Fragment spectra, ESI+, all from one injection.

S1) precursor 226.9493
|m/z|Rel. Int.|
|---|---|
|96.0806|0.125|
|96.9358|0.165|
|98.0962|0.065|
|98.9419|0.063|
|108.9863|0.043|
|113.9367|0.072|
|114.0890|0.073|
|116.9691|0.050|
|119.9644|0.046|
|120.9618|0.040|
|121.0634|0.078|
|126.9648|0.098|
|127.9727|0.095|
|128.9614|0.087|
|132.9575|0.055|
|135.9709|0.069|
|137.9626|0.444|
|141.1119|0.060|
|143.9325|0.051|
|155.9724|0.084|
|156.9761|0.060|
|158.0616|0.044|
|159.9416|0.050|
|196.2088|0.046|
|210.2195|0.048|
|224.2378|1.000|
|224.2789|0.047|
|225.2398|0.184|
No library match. Formula: undetermined. Retention time: 13.3 min.

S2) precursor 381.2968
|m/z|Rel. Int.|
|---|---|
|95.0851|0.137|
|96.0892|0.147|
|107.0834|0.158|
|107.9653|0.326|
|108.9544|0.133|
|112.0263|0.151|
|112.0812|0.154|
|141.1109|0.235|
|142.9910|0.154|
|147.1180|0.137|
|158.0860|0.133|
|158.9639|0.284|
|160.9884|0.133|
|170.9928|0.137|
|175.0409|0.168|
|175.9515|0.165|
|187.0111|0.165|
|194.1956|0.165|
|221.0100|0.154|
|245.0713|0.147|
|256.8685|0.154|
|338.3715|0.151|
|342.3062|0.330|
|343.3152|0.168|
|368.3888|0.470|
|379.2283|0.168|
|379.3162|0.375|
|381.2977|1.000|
The ion is C21H42NaO4+. Another ion of the same compound would help confirm this. Much of the strong signal is not assigned to this ion. Retention time: 13.4 min.

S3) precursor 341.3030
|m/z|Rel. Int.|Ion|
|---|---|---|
|95.0840|0.395|C7H11+|
|96.0878|0.031||
|97.0993|0.202|C7H13+|
|99.1134|0.042||
|103.0742|0.065|C5H11O2+|
|109.0992|0.163|C8H13+|
|110.0994|0.020||
|111.1151|0.125|C8H15+|
|113.1295|0.027||
|117.0882|0.029|C6H13O2+|
|123.1168|0.111|C9H15+|
|127.1456|0.039|C9H19+|
|131.1032|0.019||
|135.1125|0.028||
|137.1314|0.037|C10H17+|
|149.1284|0.019||
|153.1264|0.023|C10H17O+ loss of C11H24O2|
|169.1965|0.020||
|177.1596|0.023||
|181.1586|0.032|C12H21O+ loss of C9H20O2|
|215.1962|0.023|C13H27O2+ loss of C8H14O|
|249.2563|0.029|C18H33+ loss of C3H8O3|
|267.2664|0.040|C18H35O+ loss of C3H6O2|
|268.2689|0.053||
|285.2791|0.137|C18H37O2+ loss of C3H4O|
|286.2841|0.025||
|303.2910|0.053||
|341.3047|1.000|precursor|
Ion formula probably C21H41O3+. (p = 0.80). Retention time: 13.5 min.

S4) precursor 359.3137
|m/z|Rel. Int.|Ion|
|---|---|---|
|95.0839|1.000|C7H11+|
|96.0800|0.133||
|97.0630|0.061|C6H9O+|
|97.0996|0.273|C7H13+|
|99.1143|0.137|C7H15+|
|105.0666|0.070||
|109.0994|0.345|C8H13+|
|110.1035|0.092||
|111.1154|0.229|C8H15+|
|123.1157|0.273|C9H15+|
|137.1303|0.142|C10H17+|
|158.9646|0.599||
|165.0710|0.062||
|175.1069|0.069||
|179.0925|0.064||
|184.8878|0.156||
|222.2211|0.064||
|226.9503|0.161||
|249.2571|0.092|C18H33+ loss of C3H10O4|
|267.2697|0.109||
|268.2715|0.067||
|285.2765|0.158|C18H37O2+ loss of C3H6O2|
|295.1681|0.069||
|341.3050|0.432|C21H41O3+ loss of H2O|
|355.2866|0.147||
|355.4063|0.069||
|356.2462|0.089||
|357.2538|0.069||
Tentatively the lipid MG 18:0 (C21H42O4, [M+H]+). (p = 0.58). Retention time: 13.5 min.

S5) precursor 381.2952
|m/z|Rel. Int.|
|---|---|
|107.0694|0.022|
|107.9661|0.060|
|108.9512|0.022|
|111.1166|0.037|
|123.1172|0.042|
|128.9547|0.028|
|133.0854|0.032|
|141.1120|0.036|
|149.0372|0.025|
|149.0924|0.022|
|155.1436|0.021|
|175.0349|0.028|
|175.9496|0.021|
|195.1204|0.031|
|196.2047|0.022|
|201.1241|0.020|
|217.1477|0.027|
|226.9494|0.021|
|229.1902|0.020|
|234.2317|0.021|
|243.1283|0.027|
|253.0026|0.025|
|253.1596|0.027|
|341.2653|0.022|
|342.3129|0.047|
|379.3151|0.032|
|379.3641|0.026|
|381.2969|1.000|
The ion is C21H42NaO4+. This scan alone may not settle the call. Retention time: 13.6 min.

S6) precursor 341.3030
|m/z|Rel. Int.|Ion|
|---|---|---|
|95.0842|0.477|C7H11+|
|96.0872|0.064||
|97.0635|0.095|C6H9O+|
|97.1004|0.163|C7H13+|
|99.0055|0.581||
|99.1133|0.031||
|103.0756|0.082|C5H11O2+|
|109.0993|0.071|C8H13+|
|111.0819|0.034||
|111.1146|0.068|C8H15+|
|117.0167|0.125||
|117.0887|0.041|C6H13O2+|
|121.0992|0.051|C9H13+|
|123.1183|0.073||
|127.1454|0.032|C9H19+|
|135.1135|0.063||
|137.1297|0.037|C10H17+|
|139.1095|0.064|C9H15O+|
|149.1317|0.037|C11H17+ loss of C10H24O3|
|151.1086|0.037|C10H15O+ loss of C11H26O2|
|208.2134|0.036||
|247.2396|0.059|C18H31+ loss of C3H10O3|
|285.2771|0.132|C18H37O2+ loss of C3H4O|
|286.2479|0.034||
|286.2825|0.090||
|301.0717|0.031||
|303.2899|0.041|C18H39O3+ loss of C3H2|
|341.3046|1.000|precursor|
The ion is C21H41O3+. (p = 1.00). Retention time: 13.6 min.

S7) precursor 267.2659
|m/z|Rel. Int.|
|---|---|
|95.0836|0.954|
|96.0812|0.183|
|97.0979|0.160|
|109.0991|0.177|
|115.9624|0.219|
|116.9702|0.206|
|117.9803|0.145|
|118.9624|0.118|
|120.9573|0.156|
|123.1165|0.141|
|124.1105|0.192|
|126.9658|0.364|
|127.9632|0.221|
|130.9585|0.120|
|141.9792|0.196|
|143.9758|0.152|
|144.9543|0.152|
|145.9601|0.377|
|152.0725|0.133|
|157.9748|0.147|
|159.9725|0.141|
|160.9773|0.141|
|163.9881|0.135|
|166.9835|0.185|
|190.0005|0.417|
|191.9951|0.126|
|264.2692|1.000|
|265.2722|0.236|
Ion formula probably C18H35O+. This scan alone may not settle the call. Much of the strong signal is not assigned to this ion. Retention time: 13.6 min.

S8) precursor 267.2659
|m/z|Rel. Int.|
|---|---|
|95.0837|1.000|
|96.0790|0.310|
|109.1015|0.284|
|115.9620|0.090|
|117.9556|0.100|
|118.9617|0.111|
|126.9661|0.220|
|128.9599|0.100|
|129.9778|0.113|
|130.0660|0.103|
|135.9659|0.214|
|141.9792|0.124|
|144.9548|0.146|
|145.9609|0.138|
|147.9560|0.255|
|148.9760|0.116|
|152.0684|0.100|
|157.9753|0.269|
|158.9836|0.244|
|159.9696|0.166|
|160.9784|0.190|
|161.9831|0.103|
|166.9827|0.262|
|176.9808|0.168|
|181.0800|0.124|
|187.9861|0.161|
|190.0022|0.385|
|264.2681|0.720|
Ion formula probably C18H35O+. This scan alone may not settle the call. Much of the strong signal is not assigned to this ion. Retention time: 13.7 min.

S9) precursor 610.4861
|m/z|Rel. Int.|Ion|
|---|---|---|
|133.0844|0.047||
|311.2938|1.000|C20H39O2+|
|312.2986|0.176||
|329.2427|0.113|C22H33O2+|
|593.4609|0.037||
Tentatively CCCCCCCCCCCCCCCCCC(=O)OCCOCCOCCOCCOCCOCCOCCO or a related isomer (C32H64O9, [M+NH4]+). Class: Fatty Acyls. (p = 0.57). Retention time: 14.1 min.
Structure candidates for C32H64O9 [M+NH4]+, most likely first: CCCCCCCCCCCCCCCCCC(=O)OCCOCCOCCOCCOCCOCCOCCO: 57%; other: 43%

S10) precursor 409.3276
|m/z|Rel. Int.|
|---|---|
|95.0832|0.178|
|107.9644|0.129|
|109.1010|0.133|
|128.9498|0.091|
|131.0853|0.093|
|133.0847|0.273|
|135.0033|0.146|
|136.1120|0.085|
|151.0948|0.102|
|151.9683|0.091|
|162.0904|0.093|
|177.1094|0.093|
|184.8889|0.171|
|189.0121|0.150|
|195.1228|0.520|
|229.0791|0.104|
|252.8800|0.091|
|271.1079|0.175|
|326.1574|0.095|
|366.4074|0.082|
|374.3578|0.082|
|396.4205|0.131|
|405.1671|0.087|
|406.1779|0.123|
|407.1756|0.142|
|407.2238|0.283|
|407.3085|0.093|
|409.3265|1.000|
Ion formula probably C23H46NaO4+. Another ion of the same compound would help confirm this. Much of the strong signal is not assigned to this ion. Retention time: 14.5 min.

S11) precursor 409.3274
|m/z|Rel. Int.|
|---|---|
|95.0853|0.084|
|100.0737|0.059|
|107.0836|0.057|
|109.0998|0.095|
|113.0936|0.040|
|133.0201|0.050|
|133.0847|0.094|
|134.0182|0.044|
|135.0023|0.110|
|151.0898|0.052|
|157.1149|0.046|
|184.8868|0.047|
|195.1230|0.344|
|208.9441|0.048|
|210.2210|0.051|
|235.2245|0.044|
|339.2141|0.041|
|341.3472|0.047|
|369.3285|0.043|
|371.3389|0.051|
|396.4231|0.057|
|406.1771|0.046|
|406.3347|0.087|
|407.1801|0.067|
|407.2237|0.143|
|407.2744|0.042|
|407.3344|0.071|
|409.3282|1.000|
Ion formula probably C23H46NaO4+. Another ion of the same compound would help confirm this. Retention time: 14.5 min.

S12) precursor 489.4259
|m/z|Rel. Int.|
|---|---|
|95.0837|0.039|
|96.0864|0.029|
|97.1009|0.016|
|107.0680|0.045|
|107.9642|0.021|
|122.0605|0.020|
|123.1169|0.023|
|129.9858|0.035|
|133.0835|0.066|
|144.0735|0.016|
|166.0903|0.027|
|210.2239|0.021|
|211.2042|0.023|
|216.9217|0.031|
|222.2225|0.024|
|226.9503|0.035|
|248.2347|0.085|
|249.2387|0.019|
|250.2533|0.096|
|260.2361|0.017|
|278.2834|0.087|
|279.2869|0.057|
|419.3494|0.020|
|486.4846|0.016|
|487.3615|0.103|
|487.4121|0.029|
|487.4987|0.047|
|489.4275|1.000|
The ion is C30H58NaO3+. Another ion of the same compound would help confirm this. Retention time: 14.5 min.

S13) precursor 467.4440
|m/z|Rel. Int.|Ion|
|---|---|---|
|95.0834|1.000|C7H11+|
|97.0997|0.314|C7H13+|
|99.1155|0.089|C7H15+|
|107.0838|0.100|C8H11+|
|109.0994|0.427|C8H13+|
|110.1034|0.089||
|111.1152|0.159|C8H15+|
|112.1177|0.074||
|121.0989|0.068|C9H13+|
|123.1155|0.406|C9H15+|
|124.1193|0.113||
|125.1305|0.071|C9H17+|
|129.9860|0.440||
|133.0862|0.064||
|137.1312|0.335|C10H17+|
|151.1464|0.114|C11H19+|
|158.9633|0.068||
|177.1622|0.064|C13H21+|
|191.1791|0.059|C14H23+|
|193.1936|0.175|C14H25+|
|197.9727|0.130||
|211.2053|0.088|C14H27O+|
|265.9649|0.121||
|287.1776|0.071||
|403.4292|0.144|C29H55+ loss of CH2O2 + H2O|
|413.4133|0.227|C30H53+ loss of 3 H2O|
|431.4249|0.321|C30H55O+ loss of 2 H2O|
|449.4377|0.077||
Likely formula C30H58O3 ([M+H]+, ion C30H59O3+). (p = 0.88). Retention time: 14.5 min.

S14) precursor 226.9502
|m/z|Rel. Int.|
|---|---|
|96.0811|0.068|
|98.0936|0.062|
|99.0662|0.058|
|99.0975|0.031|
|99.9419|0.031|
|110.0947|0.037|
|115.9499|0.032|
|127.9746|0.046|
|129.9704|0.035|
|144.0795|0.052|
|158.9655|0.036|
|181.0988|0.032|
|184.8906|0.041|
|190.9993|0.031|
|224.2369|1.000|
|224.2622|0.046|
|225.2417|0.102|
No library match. Formula: undetermined. Retention time: 14.9 min.

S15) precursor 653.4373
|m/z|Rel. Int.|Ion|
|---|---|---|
|119.0840|1.000|C9H11+|
|120.0876|0.080||
|129.0531|0.040|C6H9O3+|
|135.0797|0.061|C9H11O+|
|158.9643|0.076||
|226.9513|0.172||
|239.2369|0.095|C16H31O+|
|242.9249|0.041||
|243.9417|0.043||
|362.9258|0.037||
|385.2968|0.064||
|519.3643|0.031||
|519.4365|0.125||
Ion formula probably C40H61O7+. Another ion of the same compound would help confirm this. (p = 0.67). Retention time: 15.0 min.

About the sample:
Organism or sample type: Xenorhabdus
Instrument: impact
Study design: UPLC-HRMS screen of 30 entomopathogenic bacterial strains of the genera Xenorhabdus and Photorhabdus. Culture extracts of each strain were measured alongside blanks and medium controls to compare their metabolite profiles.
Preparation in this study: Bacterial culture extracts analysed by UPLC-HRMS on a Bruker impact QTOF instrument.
Study: Xenorhabdus Photorhabdus GoetheUni
